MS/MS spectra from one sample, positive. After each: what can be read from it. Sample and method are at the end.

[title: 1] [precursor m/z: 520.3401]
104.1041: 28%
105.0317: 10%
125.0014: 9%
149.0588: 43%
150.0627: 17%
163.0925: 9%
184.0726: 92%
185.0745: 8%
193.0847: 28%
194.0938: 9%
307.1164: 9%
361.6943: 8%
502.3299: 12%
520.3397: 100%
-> Tentatively the lipid LPC 18:2 (C26H50NO7P, [M+H]+). Confidence 0.58. Retention time: 5.9 min.
Peak formulas, by exact mass: 149.0588 = C9H9O2+; 184.0726 = C5H15NO4P+; 193.0847 = C11H13O3+; 194.0938 = C7H17NO3P+; 502.3299 = C26H49NO6P+ loss of H2O; 520.3397 = C26H51NO7P+ precursor

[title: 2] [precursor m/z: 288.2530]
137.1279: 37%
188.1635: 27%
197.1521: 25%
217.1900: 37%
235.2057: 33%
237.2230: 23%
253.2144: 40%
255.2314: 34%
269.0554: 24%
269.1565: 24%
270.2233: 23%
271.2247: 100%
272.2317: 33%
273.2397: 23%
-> Ion formula C16H34NO3+; adduct and structure open. Much of the strong signal is not assigned to this ion. Retention time: 5.9 min.

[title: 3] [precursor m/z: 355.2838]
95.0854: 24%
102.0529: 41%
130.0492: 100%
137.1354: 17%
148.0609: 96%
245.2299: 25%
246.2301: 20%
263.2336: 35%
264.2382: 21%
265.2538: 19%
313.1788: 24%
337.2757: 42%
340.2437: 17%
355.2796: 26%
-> Ion formula probably C21H39O4+. Much of the strong signal is not assigned to this ion. Retention time: 6.0 min.

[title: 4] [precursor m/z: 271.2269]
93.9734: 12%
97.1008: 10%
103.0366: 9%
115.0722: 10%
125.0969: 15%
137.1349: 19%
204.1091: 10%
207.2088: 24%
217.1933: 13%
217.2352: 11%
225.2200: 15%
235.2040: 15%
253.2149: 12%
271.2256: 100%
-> Ion formula C16H31O3+; adduct and structure open. Retention time: 6.0 min.

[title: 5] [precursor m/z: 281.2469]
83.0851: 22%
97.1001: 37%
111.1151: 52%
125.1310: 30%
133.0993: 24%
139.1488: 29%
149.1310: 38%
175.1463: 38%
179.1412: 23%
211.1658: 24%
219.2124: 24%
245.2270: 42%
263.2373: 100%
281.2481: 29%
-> Ion formula C18H33O2+; adduct and structure open. A better scan would help confirm this. Retention time: 6.2 min.

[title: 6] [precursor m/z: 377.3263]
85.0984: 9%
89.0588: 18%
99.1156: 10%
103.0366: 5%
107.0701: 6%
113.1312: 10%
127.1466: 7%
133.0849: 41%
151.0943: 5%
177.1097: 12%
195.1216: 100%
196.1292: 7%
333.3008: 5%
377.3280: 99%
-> Ranked ion formulas (unconfirmed): C21H45O5+ (score 0.68, explains 48%). If right, neutral C21H44O5, [M+H]+. Assuming C21H45O5+: peaks explained: 195.1216 C8H19O5+, 113.1312 C8H17+, 107.0701 C4H11O3+, 99.1156 C7H15+. Retention time: 6.7 min.

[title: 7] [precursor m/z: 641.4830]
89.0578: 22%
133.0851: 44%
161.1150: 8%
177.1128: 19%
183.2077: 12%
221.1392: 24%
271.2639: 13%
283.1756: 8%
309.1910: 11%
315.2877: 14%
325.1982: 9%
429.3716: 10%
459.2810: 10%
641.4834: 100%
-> Ion formula C33H69O11+; adduct and structure open. A better scan would help confirm this. Retention time: 6.8 min.

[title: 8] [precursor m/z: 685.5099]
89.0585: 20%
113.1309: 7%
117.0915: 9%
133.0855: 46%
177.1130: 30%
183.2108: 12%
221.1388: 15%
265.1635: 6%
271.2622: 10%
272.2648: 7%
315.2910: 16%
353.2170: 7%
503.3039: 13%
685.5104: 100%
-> [M+H]+ of C35H72O12; a weak lead is CCCCCCCCCCCCCOCCOCCOCCOCCOCCOCCOCCOCCOCCOCCOCCO or something close to it. Confidence 0.51. Retention time: 6.8 min.
Peak formulas, by exact mass: 89.0585 = C4H9O2+; 117.0915 = C6H13O2+; 133.0855 = C6H13O3+; 183.2108 = C13H27+; 221.1388 = C10H21O5+; 265.1635 = C12H25O6+; 271.2622 = C17H35O2+; 353.2170 = C16H33O8+; 503.3039 = C22H47O12+; 685.5104 = C35H73O12+ precursor
Possible structures for C35H72O12 [M+H]+ (probability): 37% CCCCCCCCCCCCCOCCOCCOCCOCCOCCOCCOCCOCCOCCOCCOCCO; 4% CC(C)CCCCCCCCCCOCCOCCOCCOCCOCCOCCOCCOCCOCCOCCOCCO; 59% none of these

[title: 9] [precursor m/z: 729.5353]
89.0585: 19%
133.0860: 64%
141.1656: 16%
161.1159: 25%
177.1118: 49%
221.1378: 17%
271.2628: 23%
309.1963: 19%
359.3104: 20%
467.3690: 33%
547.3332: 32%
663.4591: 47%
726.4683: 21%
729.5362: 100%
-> Ion formula probably C37H77O13+. A better scan would help confirm this. Retention time: 6.9 min.

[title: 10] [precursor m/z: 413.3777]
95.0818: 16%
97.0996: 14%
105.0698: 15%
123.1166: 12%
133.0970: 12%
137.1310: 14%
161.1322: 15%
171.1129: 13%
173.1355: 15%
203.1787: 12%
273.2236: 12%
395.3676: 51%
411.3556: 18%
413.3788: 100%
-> Ion formula C29H49O+; adduct and structure open. Retention time: 7.0 min.

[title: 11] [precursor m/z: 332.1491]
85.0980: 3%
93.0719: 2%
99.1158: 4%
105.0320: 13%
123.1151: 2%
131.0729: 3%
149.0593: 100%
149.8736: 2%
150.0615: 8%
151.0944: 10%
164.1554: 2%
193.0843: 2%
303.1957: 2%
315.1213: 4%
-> Ion formula C18H22NO5+; adduct and structure open. A better scan would help confirm this. Confidence 0.92. Retention time: 7.1 min.
Peak formulas, by exact mass: 149.0593 = C9H9O2+

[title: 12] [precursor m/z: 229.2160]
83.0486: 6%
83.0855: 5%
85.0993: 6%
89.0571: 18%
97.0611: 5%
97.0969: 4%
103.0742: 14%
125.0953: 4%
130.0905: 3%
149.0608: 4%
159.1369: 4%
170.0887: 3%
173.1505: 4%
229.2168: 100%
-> Ion formula C14H29O2+; adduct and structure open. Retention time: 7.1 min.

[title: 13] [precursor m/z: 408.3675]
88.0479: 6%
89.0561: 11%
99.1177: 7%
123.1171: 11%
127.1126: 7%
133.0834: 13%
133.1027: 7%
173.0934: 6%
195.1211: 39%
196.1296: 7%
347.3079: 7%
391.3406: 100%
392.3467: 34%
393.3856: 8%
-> Ion formula probably C22H50NO5+. Confidence 0.58. Retention time: 7.1 min.
Peak formulas, by exact mass: 123.1171 = C9H15+; 195.1211 = C8H19O5+; 391.3406 = C22H47O5+ loss of NH3
Possible structures for C22H46O5 [M+NH4]+ (probability): 38% 2-[2-[2-(2-tetradecoxyethoxy)ethoxy]ethoxy]ethanol, CCCCCCCCCCCCCCOCCOCCOCCOCCO; 62% none of these

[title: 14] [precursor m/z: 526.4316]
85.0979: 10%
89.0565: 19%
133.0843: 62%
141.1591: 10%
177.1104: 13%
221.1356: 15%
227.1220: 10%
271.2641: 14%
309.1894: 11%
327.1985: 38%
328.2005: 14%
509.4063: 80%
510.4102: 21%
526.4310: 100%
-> Ion formula probably C27H60NO8+. A better scan would help confirm this. Retention time: 7.2 min.

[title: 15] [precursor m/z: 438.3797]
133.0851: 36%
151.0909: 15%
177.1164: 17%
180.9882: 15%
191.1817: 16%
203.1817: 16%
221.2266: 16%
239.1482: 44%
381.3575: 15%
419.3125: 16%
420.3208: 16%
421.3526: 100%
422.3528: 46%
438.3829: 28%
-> Ion formula probably C23H52NO6+. A better scan would help confirm this. Retention time: 7.2 min.

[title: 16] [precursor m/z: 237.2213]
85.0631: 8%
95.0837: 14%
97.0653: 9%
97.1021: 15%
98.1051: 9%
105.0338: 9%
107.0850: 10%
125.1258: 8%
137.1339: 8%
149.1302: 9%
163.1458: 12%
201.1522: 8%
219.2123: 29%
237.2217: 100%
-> Ion formula C16H29O+; adduct and structure open. Retention time: 7.3 min.

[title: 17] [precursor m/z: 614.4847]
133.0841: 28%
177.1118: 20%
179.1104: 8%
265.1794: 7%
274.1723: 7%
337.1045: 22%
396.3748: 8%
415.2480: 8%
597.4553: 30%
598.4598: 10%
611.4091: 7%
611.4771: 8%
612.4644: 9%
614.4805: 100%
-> Ion formula probably C31H68NO10+. Retention time: 7.3 min.

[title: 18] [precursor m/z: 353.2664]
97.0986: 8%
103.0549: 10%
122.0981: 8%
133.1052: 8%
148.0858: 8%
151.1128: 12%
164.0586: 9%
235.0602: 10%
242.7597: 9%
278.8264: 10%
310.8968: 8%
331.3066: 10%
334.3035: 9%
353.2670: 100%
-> Ion formula probably C19H38NaO4+. This ion alone may not settle the call. Retention time: 7.3 min.

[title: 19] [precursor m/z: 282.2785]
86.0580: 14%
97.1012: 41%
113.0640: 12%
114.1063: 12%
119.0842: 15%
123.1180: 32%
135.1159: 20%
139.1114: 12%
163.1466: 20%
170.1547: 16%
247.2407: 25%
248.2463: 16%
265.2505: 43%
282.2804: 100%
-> Neutral losses: NH3 to 265.2505, H2O + NH3 to 247.2407. Fragments with one fitting formula: 139.1114 C9H15O+, 97.1012 C7H13+. Retention time: 7.4 min.

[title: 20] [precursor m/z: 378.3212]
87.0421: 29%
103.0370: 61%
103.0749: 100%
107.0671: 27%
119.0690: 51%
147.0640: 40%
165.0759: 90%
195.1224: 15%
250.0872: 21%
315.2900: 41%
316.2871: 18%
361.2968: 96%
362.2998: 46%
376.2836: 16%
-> Ion formula probably C20H44NO5+. Retention time: 7.4 min.

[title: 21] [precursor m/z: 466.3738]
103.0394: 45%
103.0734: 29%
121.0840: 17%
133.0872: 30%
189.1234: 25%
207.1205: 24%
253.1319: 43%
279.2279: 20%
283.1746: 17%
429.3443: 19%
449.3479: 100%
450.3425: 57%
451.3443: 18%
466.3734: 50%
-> Ranked ion formulas (unconfirmed): C24H52NO7+ (score 0.65, explains 46%). If right, neutral C24H48O7, [M+NH4]+. Assuming C24H52NO7+: fragments: 450.3425 C23H48NO7+, 449.3479 C24H49O7+, 283.1746 C12H27O7+, 103.0394 C4H7O3+. Retention time: 7.4 min.

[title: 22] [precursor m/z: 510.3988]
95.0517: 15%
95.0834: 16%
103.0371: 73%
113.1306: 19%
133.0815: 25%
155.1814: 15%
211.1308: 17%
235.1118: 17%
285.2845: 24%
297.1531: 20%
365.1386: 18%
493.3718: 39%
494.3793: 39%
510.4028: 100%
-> Neutral losses: NH3 to 493.3718. Retention time: 7.4 min.

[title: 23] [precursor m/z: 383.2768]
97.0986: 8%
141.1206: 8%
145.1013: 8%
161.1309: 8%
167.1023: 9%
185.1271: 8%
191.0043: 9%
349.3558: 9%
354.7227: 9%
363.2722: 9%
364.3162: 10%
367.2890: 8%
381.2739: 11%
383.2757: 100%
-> Ion formula probably C20H40NaO5+. This ion alone may not settle the call. Retention time: 7.4 min.

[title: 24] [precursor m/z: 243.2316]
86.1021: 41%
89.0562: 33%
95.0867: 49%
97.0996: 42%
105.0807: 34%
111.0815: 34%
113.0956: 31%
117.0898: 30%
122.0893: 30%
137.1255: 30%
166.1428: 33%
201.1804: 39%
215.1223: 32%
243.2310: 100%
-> C15H31O2+; most likely C15H30O2 as [M+H]+. No structure assigned. Retention time: 7.5 min.

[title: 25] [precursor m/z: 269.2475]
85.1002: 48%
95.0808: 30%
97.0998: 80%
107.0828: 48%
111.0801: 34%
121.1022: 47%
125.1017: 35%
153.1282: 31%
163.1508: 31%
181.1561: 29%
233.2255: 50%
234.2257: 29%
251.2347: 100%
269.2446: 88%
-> Ion formula C17H33O2+; adduct and structure open. Retention time: 7.5 min.

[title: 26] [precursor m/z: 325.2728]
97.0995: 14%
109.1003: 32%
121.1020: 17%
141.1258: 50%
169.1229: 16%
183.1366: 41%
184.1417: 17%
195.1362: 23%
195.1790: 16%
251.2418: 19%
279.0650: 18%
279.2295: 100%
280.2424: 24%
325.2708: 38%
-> Ion formula C20H37O3+; adduct and structure open. A better scan would help confirm this. Retention time: 7.6 min.

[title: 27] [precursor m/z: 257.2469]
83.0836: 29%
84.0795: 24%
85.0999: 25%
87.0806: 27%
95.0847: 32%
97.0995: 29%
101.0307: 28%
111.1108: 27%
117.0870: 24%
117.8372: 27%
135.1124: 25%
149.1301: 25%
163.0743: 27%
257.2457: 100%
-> Fragments with one fitting formula: 87.0806 C5H11O+, 85.0999 C6H13+. Retention time: 7.6 min.

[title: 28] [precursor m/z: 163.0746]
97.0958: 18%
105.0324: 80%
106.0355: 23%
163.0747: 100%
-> Ion formula probably C10H11O2+. A better scan would help confirm this. Confidence 0.73. Retention time: 7.6 min.
Peak formulas, by exact mass: 105.0324 = C7H5O+ loss of C3H6O; 163.0747 = C10H11O2+ precursor
Possible structures for C10H10O2 [M+H]+ (probability): 12% Benzoylacetone, CC(=O)CC(=O)c1ccccc1; 7% Allyl benzoate, C=CCOC(=O)c1ccccc1; 4% 1-ethyl-3-phenyl-2,4-dioxabicyclo[1.1.0]butane, CCC12OC1(c1ccccc1)O2; 77% none of these

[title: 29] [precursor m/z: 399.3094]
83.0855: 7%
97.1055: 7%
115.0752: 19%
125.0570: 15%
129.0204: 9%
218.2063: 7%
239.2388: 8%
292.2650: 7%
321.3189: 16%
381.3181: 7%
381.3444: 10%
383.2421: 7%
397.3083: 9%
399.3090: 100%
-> Ion formula probably C23H43O5+. A better scan would help confirm this. Retention time: 7.7 min.

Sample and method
Sample origin: Homo sapiens
Acquired on: maXis
Preparation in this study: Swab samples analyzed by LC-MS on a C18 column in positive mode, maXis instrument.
Method: C18 column, positive mode, maXis
Material: skin swab, eye
Dataset: Surferbiome London
